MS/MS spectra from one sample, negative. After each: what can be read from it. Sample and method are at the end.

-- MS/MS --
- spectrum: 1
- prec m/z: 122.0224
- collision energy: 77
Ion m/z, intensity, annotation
40.0193, 999, C2H2N- loss of C4H2O2
122.0248, 339, C6H4NO2- (precursor)
61.0207, 216, 
94.0298, 139, C5H4NO- loss of CO
59.0139, 85, 
113.0134, 69, 
Result: Ion formula probably C6H4NO2-. RT 392 s.

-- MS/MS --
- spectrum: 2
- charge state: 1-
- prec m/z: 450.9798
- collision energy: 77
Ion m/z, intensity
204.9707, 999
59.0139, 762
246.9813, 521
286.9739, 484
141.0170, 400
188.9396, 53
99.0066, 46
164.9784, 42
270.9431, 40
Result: Likely inorganic or metal-containing ion. RT 392 s.

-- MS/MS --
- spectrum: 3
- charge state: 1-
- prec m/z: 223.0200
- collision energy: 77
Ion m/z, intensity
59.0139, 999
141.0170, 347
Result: Likely salt cluster ion: C6H9O6Na2-. RT 394 s.

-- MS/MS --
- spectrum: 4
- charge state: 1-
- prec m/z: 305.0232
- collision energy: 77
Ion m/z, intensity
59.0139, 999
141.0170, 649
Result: Likely salt cluster ion: C8H12O8Na3-. This scan alone may not settle the call. RT 394 s.

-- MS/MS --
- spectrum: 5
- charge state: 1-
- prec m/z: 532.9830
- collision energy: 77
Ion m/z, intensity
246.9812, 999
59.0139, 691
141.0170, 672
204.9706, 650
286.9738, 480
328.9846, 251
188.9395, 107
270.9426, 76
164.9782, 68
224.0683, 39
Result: Likely inorganic or metal-containing ion. RT 394 s.

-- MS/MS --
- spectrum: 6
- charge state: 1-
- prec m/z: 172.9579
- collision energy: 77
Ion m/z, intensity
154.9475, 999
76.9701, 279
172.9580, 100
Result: Likely inorganic or metal-containing ion. RT 397 s.

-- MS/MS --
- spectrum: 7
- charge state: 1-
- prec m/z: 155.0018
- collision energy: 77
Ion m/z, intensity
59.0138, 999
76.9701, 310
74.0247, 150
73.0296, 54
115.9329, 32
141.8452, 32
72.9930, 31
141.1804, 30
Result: Tentative formulas, best first: C3H7O5S- (61% of fragment height). Top candidate: [M-H]- of C3H8O5S. Assuming C3H7O5S-: assigned ions: 76.9701 CHO2S-, 73.0296 C3H5O2-, 59.0138 C2H3O2-. RT 397 s.

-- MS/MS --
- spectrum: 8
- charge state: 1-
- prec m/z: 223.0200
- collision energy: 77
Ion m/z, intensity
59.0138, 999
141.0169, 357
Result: Likely salt cluster ion: C6H9O6Na2-. RT 399 s.

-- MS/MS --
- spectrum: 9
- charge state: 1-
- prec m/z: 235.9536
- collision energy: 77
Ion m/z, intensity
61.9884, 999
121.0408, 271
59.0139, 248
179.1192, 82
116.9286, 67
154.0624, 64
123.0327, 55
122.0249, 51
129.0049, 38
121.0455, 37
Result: No annotation. RT 400 s.

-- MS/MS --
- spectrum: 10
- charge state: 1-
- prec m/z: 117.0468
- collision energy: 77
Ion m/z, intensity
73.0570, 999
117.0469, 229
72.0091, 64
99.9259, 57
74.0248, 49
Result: Losses from the precursor: CO2 to 73.0570. RT 401 s.

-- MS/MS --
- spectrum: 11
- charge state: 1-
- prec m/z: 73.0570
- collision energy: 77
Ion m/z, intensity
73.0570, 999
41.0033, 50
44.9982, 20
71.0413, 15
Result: Ion formula probably C4H7O-. The selected precursor is its M+2 isotope peak. RT 402 s.

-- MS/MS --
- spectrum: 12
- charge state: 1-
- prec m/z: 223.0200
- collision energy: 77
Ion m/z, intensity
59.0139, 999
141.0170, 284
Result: Likely salt cluster ion: C6H9O6Na2-. RT 403 s.

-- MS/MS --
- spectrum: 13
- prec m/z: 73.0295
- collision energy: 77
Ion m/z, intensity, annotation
73.0295, 999, C3H5O2- (precursor)
41.0033, 42, C2HO- loss of CH4O
44.9982, 37, CHO2- loss of C2H4
71.0413, 11, 
46.2648, 11, 
Result: Ion formula C3H5O2-; adduct and structure open. The spectrum may be mixed. RT 404 s.
Ranked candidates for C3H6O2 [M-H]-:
propionate, CCC(=O)O, p=0.11
Hydroxyacetone, CC(=O)CO, p=0.04
Methyl acetate, COC(C)=O, p=0.03
something else, p=0.82

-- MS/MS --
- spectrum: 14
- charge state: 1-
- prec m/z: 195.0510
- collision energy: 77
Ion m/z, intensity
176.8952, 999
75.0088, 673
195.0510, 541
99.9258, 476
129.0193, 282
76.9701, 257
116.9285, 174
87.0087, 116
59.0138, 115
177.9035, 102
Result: [M-H]- of C6H12O7; probably Gluconic acid, O=C(O)C(O)C(O)C(O)C(O)CO or a near isomer. The spectrum may be mixed. RT 405 s.

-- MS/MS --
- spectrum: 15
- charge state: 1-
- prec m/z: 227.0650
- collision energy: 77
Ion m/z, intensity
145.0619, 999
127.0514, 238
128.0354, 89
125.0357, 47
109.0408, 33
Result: Low-mass fragments fit 145.0619 C5H9N2O3-, 128.0354 C5H6NO3-, 127.0514 C5H7N2O2-. RT 407 s.

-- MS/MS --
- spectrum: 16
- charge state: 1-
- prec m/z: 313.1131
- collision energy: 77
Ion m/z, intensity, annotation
145.0620, 999, C5H9N2O3-
127.0514, 177, C5H7N2O2-
128.0354, 67, C5H6NO3-
125.0358, 33, 
Result: Ion formula probably C12H17N4O6-. RT 408 s.

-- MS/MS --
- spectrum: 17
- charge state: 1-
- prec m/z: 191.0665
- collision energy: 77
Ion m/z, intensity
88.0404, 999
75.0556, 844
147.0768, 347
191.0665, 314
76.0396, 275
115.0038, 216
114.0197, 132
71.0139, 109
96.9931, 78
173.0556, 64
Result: Losses from the precursor: CO2 to 147.0768. Low-mass fragments fit 115.0038 C4H3O4-, 114.0197 C4H4NO3-, 88.0404 C3H6NO2-, 71.0139 C3H3O2-. RT 408 s.

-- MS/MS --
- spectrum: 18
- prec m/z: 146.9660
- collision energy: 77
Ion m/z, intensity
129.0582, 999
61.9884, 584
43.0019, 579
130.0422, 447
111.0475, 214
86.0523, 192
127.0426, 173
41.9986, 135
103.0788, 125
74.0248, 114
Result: Unknown. The spectrum may be mixed. RT 408 s.

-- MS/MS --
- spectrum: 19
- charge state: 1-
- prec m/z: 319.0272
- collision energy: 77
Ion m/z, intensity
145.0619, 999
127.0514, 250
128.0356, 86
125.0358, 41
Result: Tentative formulas, best first: C9H12N4O5PS- (84% of fragment height). Top candidate: [M-H]- of C9H13N4O5PS. Assuming C9H12N4O5PS-: peaks explained: 127.0514 C5H7N2O2-, 125.0358 C5H5N2O2-. RT 409 s.

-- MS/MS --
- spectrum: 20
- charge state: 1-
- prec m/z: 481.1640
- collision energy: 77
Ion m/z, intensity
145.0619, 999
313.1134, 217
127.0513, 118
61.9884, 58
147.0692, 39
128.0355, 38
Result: Likely magnesium adduct ion: MgC15H29N4O12-. RT 410 s.

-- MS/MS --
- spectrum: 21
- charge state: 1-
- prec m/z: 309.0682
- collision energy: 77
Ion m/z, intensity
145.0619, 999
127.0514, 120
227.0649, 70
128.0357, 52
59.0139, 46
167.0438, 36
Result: Low-mass fragments fit 128.0357 C5H6NO3-, 127.0514 C5H7N2O2-. Tentative formulas, best first: C17H10FN2O3- (61% of fragment height); C10H18N2O5PS- (61% of fragment height). RT 410 s.

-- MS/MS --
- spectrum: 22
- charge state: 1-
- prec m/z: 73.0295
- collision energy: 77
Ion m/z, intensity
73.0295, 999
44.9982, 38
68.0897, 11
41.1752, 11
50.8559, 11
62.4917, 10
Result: Ion formula C3H5O2-; adduct and structure open. This scan alone may not settle the call. RT 410 s.

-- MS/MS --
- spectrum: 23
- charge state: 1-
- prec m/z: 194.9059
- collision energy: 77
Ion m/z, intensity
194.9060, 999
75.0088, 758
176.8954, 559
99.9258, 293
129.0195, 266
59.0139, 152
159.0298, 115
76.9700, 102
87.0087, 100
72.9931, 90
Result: Likely inorganic or metal-containing ion. This scan alone may not settle the call. The spectrum may be mixed. RT 411 s.

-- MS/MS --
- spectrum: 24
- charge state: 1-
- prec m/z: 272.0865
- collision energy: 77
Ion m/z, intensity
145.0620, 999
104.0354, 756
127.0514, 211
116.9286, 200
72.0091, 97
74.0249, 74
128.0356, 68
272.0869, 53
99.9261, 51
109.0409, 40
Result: Low-mass fragments fit 145.0620 C5H9N2O3-, 128.0356 C5H6NO3-, 127.0514 C5H7N2O2-, 104.0354 C3H6NO3-, 74.0249 C2H4NO2-, 72.0091 C2H2NO2-. RT 411 s.

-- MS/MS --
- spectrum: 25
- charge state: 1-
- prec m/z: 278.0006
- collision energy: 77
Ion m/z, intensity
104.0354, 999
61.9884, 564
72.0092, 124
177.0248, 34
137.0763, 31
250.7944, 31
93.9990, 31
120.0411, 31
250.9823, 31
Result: Low-mass fragments fit 72.0092 C2H2NO2-. Tentative formulas, best first: C7H9N3O5PS- (68% of fragment height). RT 412 s.

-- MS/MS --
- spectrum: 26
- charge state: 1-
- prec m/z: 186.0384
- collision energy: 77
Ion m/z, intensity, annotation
104.0354, 999, C3H6NO3- loss of C2H3NaO2
72.0092, 152, C2H2NO2-
74.0248, 36, 
59.0139, 33, 
108.9444, 31, 
Result: Likely threonine, CC(O)C(N)C(=O)O (C4H9NO3, [M-H+HCOONa]-). Another ion of the same compound would help confirm this. RT 413 s.

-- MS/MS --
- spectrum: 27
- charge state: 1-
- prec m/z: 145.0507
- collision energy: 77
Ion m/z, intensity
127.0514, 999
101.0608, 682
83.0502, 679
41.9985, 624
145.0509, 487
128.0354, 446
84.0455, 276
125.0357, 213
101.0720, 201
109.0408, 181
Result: Ion formula C6H9O4-; adduct and structure open. The spectrum may be mixed. RT 415 s.

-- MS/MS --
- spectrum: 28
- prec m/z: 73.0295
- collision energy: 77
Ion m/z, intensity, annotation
73.0295, 999, C3H5O2- (precursor)
44.9982, 30, CHO2- loss of C2H4
58.8616, 10, 
Result: Ion formula C3H5O2-; adduct and structure open. This scan alone may not settle the call. RT 415 s.
Ranked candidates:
propionate, CCC(=O)O as [M-H]-, p=0.11
Hydroxyacetone, CC(=O)CO as [M-H]-, p=0.05
Methyl acetate, COC(C)=O as [M-H]-, p=0.03
Glycerol, OCC(O)CO as [M-H-H2O]-, p=0.03
something else, p=0.78

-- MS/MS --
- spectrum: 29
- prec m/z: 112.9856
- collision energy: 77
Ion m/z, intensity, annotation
68.9958, 999, CF3- loss of CO2
112.9856, 140, C2F3O2- (precursor)
Result: Likely Trifluoroacetic acid, O=C(O)C(F)(F)F (C2HF3O2, [M-H]-). RT 416 s.
Ranked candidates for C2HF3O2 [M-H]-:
Trifluoroacetic acid, O=C(O)C(F)(F)F, p=0.82
something else, p=0.18

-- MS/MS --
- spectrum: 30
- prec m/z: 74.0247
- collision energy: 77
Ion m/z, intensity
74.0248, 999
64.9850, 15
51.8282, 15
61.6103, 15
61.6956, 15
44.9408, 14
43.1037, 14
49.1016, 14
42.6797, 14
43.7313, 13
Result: Ion formula C2H4NO2-; adduct and structure open. This scan alone may not settle the call. RT 417 s.

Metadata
Organism or sample type: Mus musculus
Mass spectrometer: Thermo orbitrap exploris 240
Sample: time: 6 h; material: differentiated brown adipocytes; treatment: 13C-labelled BCAA (Leu, Ile, Val) tracer; genotype: MBC knockout; chromatography: HILIC; ACQUITY UPLC BEH Amide (100 × 2.1mm, 1.7um); Cell
Dataset: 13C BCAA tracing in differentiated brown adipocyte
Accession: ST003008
